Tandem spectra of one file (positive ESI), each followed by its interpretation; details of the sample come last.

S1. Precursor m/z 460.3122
59.0493:7[C3H7O+] 73.0285:11[C3H5O2+] 74.0965:10 81.0700:3 87.0443:12[C4H7O2+] 89.0599:63[C4H9O2+] 97.0650:2 99.0443:5[C5H7O2+] 99.0808:10[C6H11O+] 101.0600:3 103.0394:19[C4H7O3+] 103.0758:8[C5H11O2+] 117.0549:4[C5H9O3+] 130.1591:100 131.0703:4 133.0860:38[C6H13O3+] 147.1015:3 175.0967:3 177.1122:10[C8H17O4+] 221.1386:3 327.2013:4[C14H31O8+] 443.2878:15
Annotation: Best ion formula, uncertain: C20H46NO10+. Estimated probability 0.59. Eluted at 222 s.

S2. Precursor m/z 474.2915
69.0700:8[C5H9+] 73.0285:24[C3H5O2+] 74.0965:15 83.0493:8[C5H7O+] 85.0651:13[C5H9O+] 87.0443:29[C4H7O2+] 89.0599:93[C4H9O2+] 103.0393:34[C4H7O3+] 127.0755:100[C7H11O2+] 129.0910:14[C7H13O2+] 130.1591:34 133.0859:66[C6H13O3+] 157.0860:49[C8H13O3+] 177.1126:15[C8H17O4+] 195.1232:10[C8H19O5+] 201.1123:20[C10H17O4+] 245.1379:8[C12H21O5+] 307.1761:10 351.2020:9 395.2277:9[C18H35O9+ loss of C2H9NO2] 439.2532:41[C20H39O10+ loss of H2O + NH3] 457.2652:21[C20H41O11+ loss of NH3]
Annotation: Best ion formula, uncertain: C20H44NO11+. A better scan would help confirm this. Estimated probability 0.70. Eluted at 225 s.

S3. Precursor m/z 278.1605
55.0545:6[C4H7+] 57.0337:5[C3H5O+] 59.0494:5[C3H7O+] 69.0699:9[C5H9+] 85.0284:5[C4H5O2+] 97.0651:85[C6H9O+] 101.0601:19[C5H9O2+] 109.0650:6[C7H9O+] 111.0442:5[C6H7O2+] 113.0599:5[C6H9O2+] 115.0756:96[C6H11O2+] 123.0807:8[C8H11O+] 125.0598:39[C7H9O2+] 143.0704:14[C7H11O3+] 145.0496:5[C6H9O4+] 165.0910:4[C10H13O2+] 169.0858:7[C9H13O3+] 181.1221:6[C11H17O2+ loss of CH7NO4] 215.1280:12[C11H19O4+ loss of CH5NO2] 232.1335:30 260.1284:100 260.1642:11
Annotation: C12H24NO6+; most likely C12H20O6 as [M+NH4]+. No structure assigned. Estimated probability 0.87. Eluted at 226 s.

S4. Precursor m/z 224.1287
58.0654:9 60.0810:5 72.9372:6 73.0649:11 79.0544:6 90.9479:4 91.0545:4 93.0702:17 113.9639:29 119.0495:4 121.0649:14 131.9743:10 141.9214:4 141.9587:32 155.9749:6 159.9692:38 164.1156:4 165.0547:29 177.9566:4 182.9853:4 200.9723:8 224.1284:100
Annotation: Composition C12H18NO3+; not identified further. Eluted at 235 s.

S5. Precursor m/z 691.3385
70.0652:100[C4H8N+] 88.0395:13[C3H6NO2+] 99.0556:25[C4H7N2O+] 128.1434:100[C8H18N+] 136.0756:19[C8H10NO+] 140.1431:6[C9H18N+] 168.1383:15[C10H18NO+] 180.0687:60[C6H14NO3S+] 194.0810:10[C10H12NO3+] 244.0969:6 251.1029:26[C12H15N2O4+] 279.1342:31[C14H19N2O4+] 303.2070:6[C18H27N2O2+] 331.2022:14[C19H27N2O3+] 343.1325:67 349.2126:6[C19H29N2O4+] 383.1276:8[C17H23N2O6S+] 446.2653:13[C24H36N3O5+] 482.2675:6 510.2628:39 627.3418:7 691.3376:27[C34H51N4O9S+ precursor]
Annotation: [M+H]+ of C34H50N4O9S; a weak lead is Microginin 690, CCCCCCCC(N)C(O)C(=O)NC(Cc1ccc(O)cc1)C(=O)N(C)C(CC[S+](C)[O-])C(=O)NC(Cc1ccc(O)cc1)C(=O)O or something close to it. Estimated probability 0.57. Eluted at 246 s.
Ranked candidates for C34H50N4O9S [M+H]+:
  Microginin 690, CCCCCCCC(N)C(O)C(=O)NC(Cc1ccc(O)cc1)C(=O)N(C)C(CC[S+](C)[O-])C(=O)NC(Cc1ccc(O)cc1)C(=O)O (68%)
  none of these (32%)

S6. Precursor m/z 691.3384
70.0652:100[C4H8N+] 88.0395:14[C3H6NO2+] 99.0556:29[C4H7N2O+] 116.0708:6[C5H10NO2+] 128.1434:100[C8H18N+] 136.0756:23[C8H10NO+] 140.1434:7[C9H18N+] 168.1381:16[C10H18NO+] 180.0688:55[C6H14NO3S+] 194.0809:10[C10H12NO3+] 244.0972:6 251.1028:25[C12H15N2O4+] 279.1340:29[C14H19N2O4+] 303.2071:7[C18H27N2O2+] 331.2016:9[C19H27N2O3+] 343.1325:56 383.1271:6[C17H23N2O6S+] 446.2647:10 482.2679:5 510.2626:30 627.3379:5[C33H47N4O8+ loss of CH4OS] 691.3382:24[C34H51N4O9S+ precursor]
Annotation: [M+H]+ of C34H50N4O9S; a weak lead is Microginin 690, CCCCCCCC(N)C(O)C(=O)NC(Cc1ccc(O)cc1)C(=O)N(C)C(CC[S+](C)[O-])C(=O)NC(Cc1ccc(O)cc1)C(=O)O or something close to it. Likely class: Peptidomimetics. Estimated probability 0.57. Eluted at 252 s.
Ranked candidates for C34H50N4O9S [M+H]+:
  Microginin 690, CCCCCCCC(N)C(O)C(=O)NC(Cc1ccc(O)cc1)C(=O)N(C)C(CC[S+](C)[O-])C(=O)NC(Cc1ccc(O)cc1)C(=O)O (68%)
  none of these (32%)

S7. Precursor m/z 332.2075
74.0965:42 97.0651:39[C6H9O+] 99.0444:34[C5H7O2+] 101.0601:57[C5H9O2+] 109.0651:33[C7H9O+] 111.0443:30[C6H7O2+] 111.0808:24[C7H11O+] 113.0600:26[C6H9O2+] 123.0806:25[C8H11O+] 153.0911:23[C9H13O2+] 157.0860:18[C8H13O3+] 167.1067:30[C10H15O2+] 169.0860:100[C9H13O3+] 171.1016:18[C9H15O3+] 191.1066:17 209.1173:26 227.1280:23[C12H19O4+] 237.1125:23[C13H17O4+ loss of C3H13NO2] 255.1230:30[C13H19O5+ loss of C3H11NO] 297.1338:34 297.1699:17[C16H25O5+ loss of H2O + NH3] 315.1442:22
Annotation: Best ion formula, uncertain: C16H30NO6+. A better scan would help confirm this. Estimated probability 0.74. Eluted at 267 s.

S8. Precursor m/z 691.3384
70.0652:98[C4H8N+] 88.0395:14[C3H6NO2+] 99.0556:28[C4H7N2O+] 116.0708:6[C5H10NO2+] 128.1434:100[C8H18N+] 136.0756:18[C8H10NO+] 140.1434:7[C9H18N+] 168.1383:15[C10H18NO+] 180.0688:60[C6H14NO3S+] 194.0809:9[C10H12NO3+] 244.0972:7 251.1028:24[C12H15N2O4+] 279.1342:31[C14H19N2O4+] 303.2068:6[C18H27N2O2+] 331.2021:11[C19H27N2O3+] 343.1325:65 383.1269:8[C17H23N2O6S+] 446.2643:10 482.2695:6 510.2625:35 627.3424:6 691.3370:26[C34H51N4O9S+ precursor]
Annotation: [M+H]+ of C34H50N4O9S; a weak lead is Microginin 690, CCCCCCCC(N)C(O)C(=O)NC(Cc1ccc(O)cc1)C(=O)N(C)C(CC[S+](C)[O-])C(=O)NC(Cc1ccc(O)cc1)C(=O)O or something close to it. Likely class: Peptidomimetics. Estimated probability 0.57. Eluted at 269 s.
Ranked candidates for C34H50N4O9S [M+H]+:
  Microginin 690, CCCCCCCC(N)C(O)C(=O)NC(Cc1ccc(O)cc1)C(=O)N(C)C(CC[S+](C)[O-])C(=O)NC(Cc1ccc(O)cc1)C(=O)O (68%)
  none of these (32%)

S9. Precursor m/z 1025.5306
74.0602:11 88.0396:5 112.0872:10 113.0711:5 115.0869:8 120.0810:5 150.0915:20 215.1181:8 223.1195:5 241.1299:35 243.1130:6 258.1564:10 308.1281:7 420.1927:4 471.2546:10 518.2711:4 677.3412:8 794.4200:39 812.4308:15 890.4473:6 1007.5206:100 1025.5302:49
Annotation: Mass differences fit H2O to 1007.5206. Small ions: 150.0915 C9H12NO+, 120.0810 C8H10N+, 115.0869 C5H11N2O+, 112.0872 C5H10N3+, 74.0602 C3H8NO+. Eluted at 271 s.

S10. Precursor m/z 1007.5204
70.0652:24[C4H8N+] 84.0810:7[C5H10N+] 88.0395:10[C3H6NO2+] 112.0872:18[C5H10N3+] 115.0868:8[C5H11N2O+] 150.0914:25[C9H12NO+] 153.0662:4[C7H9N2O2+] 181.0970:4[C9H13N2O2+] 198.1231:7[C9H16N3O2+] 199.0714:12[C8H11N2O4+] 214.1074:10[C10H16NO4+] 215.1183:5[C13H15N2O+] 223.1190:12[C10H15N4O2+] 240.1462:16[C10H18N5O2+] 297.1445:9[C14H21N2O5+] 420.1920:5 425.2477:4 453.2430:30 794.4191:10 890.4455:6 989.5065:8[C49H69N10O12+ loss of H2O] 1007.5193:100[C49H71N10O13+ precursor]
Annotation: C49H71N10O13+; most likely C49H70N10O13 as [M+H]+. No structure assigned. A better scan would help confirm this. Estimated probability 0.75. Eluted at 271 s.
Ranked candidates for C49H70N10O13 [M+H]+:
  Cyanopeptolin 1007, CCCCCC(=O)NC(CC(=O)O)C(=O)NC1C(=O)NC(CCCNC(=N)N)C(=O)NC2CCC(O)N(C2=O)C(Cc2ccccc2)C(=O)N(C)C(Cc2ccc(O)cc2)C(=O)NC(C(C)C)C(=O)OC1C (29%)
  none of these (71%)

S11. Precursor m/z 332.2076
59.0493:21[C3H7O+] 95.0858:30[C7H11+] 97.0651:96[C6H9O+] 99.0443:38[C5H7O2+] 101.0601:100[C5H9O2+] 109.0651:28[C7H9O+] 109.1013:15[C8H13+] 111.0443:19[C6H7O2+] 111.0807:36[C7H11O+] 113.0599:18[C6H9O2+] 113.0963:19[C7H13O+] 121.1014:18[C9H13+] 123.0806:45[C8H11O+] 137.0960:28[C9H13O+] 139.0753:18[C8H11O2+] 157.0862:24[C8H13O3+] 161.0960:25[C11H13O+] 167.1065:17[C10H15O2+] 169.0858:34[C9H13O3+] 179.1066:16[C11H15O2+] 209.1173:16 315.1442:17
Annotation: Best ion formula, uncertain: C16H30NO6+. A better scan would help confirm this. Estimated probability 0.89. Eluted at 275 s.

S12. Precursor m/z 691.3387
70.0652:100[C4H8N+] 88.0395:14[C3H6NO2+] 89.0599:6 99.0555:25[C4H7N2O+] 116.0705:5[C5H10NO2+] 128.1434:88[C8H18N+] 136.0755:16[C8H10NO+] 140.1431:5[C9H18N+] 168.1381:15[C10H18NO+] 180.0688:57[C6H14NO3S+] 194.0815:11[C10H12NO3+] 251.1032:23[C12H15N2O4+] 279.1344:30[C14H19N2O4+] 303.2080:7[C18H27N2O2+] 331.2015:10[C19H27N2O3+] 343.1327:66 383.1277:6[C17H23N2O6S+] 446.2637:12 482.2659:6[C27H36N3O5+] 510.2630:32 627.3375:8[C33H47N4O8+ loss of CH4OS] 691.3381:26[C34H51N4O9S+ precursor]
Annotation: [M+H]+ of C34H50N4O9S; a weak lead is Microginin 690, CCCCCCCC(N)C(O)C(=O)NC(Cc1ccc(O)cc1)C(=O)N(C)C(CC[S+](C)[O-])C(=O)NC(Cc1ccc(O)cc1)C(=O)O or something close to it. Estimated probability 0.57. Eluted at 277 s.
Ranked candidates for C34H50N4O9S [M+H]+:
  Microginin 690, CCCCCCCC(N)C(O)C(=O)NC(Cc1ccc(O)cc1)C(=O)N(C)C(CC[S+](C)[O-])C(=O)NC(Cc1ccc(O)cc1)C(=O)O (68%)
  none of these (32%)

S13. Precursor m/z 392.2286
71.0491:15[C4H7O+] 74.0965:14[C4H12N+] 93.0703:16[C7H9+] 95.0494:15[C6H7O+] 95.0858:25[C7H11+] 97.0651:100[C6H9O+] 99.0444:33[C5H7O2+] 101.0601:30[C5H9O2+] 109.0651:22[C7H9O+] 109.1014:15[C8H13+] 111.0443:24[C6H7O2+] 111.0807:20[C7H11O+] 113.0600:43[C6H9O2+] 115.0756:45[C6H11O2+] 121.1014:20[C9H13+] 123.0806:24[C8H11O+] 125.0598:15[C7H9O2+] 129.0547:20[C6H9O3+] 155.1067:22[C9H15O2+] 169.0860:16[C9H13O3+] 209.1171:20[C12H17O3+] 227.1278:21[C12H19O4+]
Annotation: Best ion formula, uncertain: C18H34NO8+. Estimated probability 0.84. Eluted at 277 s.

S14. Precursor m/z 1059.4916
74.0601:11[C3H8NO+] 84.0810:8[C5H10N+] 88.0395:5[C3H6NO2+] 112.0872:9[C5H10N3+] 113.0712:4[C5H9N2O+] 115.0869:7[C5H11N2O+] 120.0810:7[C8H10N+] 184.0524:13[C9H11ClNO+] 215.1182:9[C13H15N2O+] 223.1202:5[C9H20ClN2O2+] 241.1301:29[C10H17N4O3+] 243.1133:6[C14H15N2O2+] 258.1566:9 342.0895:9 454.1512:6 471.2540:8 711.3092:5 828.3822:36 846.3912:12 924.4069:6 1041.4845:100[C49H70ClN10O13+ loss of H2O] 1059.4913:46[C49H72ClN10O14+ precursor]
Annotation: Best ion formula, uncertain: C49H72ClN10O14+. Another ion of the same compound would help confirm this. Estimated probability 0.82. Eluted at 281 s.

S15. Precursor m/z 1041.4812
84.0811:12[C5H10N+] 88.0396:12[C3H6NO2+] 112.0872:20[C5H10N3+] 115.0869:10[C5H11N2O+] 120.0810:4[C8H10N+] 153.0663:4[C7H9N2O2+] 181.0970:6 184.0524:19[C9H11ClNO+] 198.1236:8 199.0713:14 214.1073:11 215.1185:7[C13H15N2O+] 223.1194:12[C10H15N4O2+] 240.1466:17 240.1717:5[C12H22N3O2+] 297.1449:10 453.2432:29 454.1510:5 828.3804:10 924.4142:6 1023.4732:8[C49H68ClN10O12+ loss of H2O] 1041.4813:100[C49H70ClN10O13+ precursor]
Annotation: [M+H]+ of C49H69ClN10O13; a weak lead is Cyanopeptolin 1041, CCCCCC(=O)NC(CC(=O)O)C(=O)NC1C(=O)NC(CCCNC(=N)N)C(=O)NC2CCC(O)N(C2=O)C(Cc2ccccc2)C(=O)N(C)C(Cc2ccc(O)c(Cl)c2)C(=O)NC(C(C)C)C(=O)OC1C or something close to it. Estimated probability 0.66. Eluted at 281 s.
Ranked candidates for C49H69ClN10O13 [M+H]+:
  Cyanopeptolin 1041, CCCCCC(=O)NC(CC(=O)O)C(=O)NC1C(=O)NC(CCCNC(=N)N)C(=O)NC2CCC(O)N(C2=O)C(Cc2ccccc2)C(=O)N(C)C(Cc2ccc(O)c(Cl)c2)C(=O)NC(C(C)C)C(=O)OC1C (66%)
  none of these (34%)

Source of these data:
Organism listed for the study: Cyanobacteria
Mass spectrometer: Q Exactive
Study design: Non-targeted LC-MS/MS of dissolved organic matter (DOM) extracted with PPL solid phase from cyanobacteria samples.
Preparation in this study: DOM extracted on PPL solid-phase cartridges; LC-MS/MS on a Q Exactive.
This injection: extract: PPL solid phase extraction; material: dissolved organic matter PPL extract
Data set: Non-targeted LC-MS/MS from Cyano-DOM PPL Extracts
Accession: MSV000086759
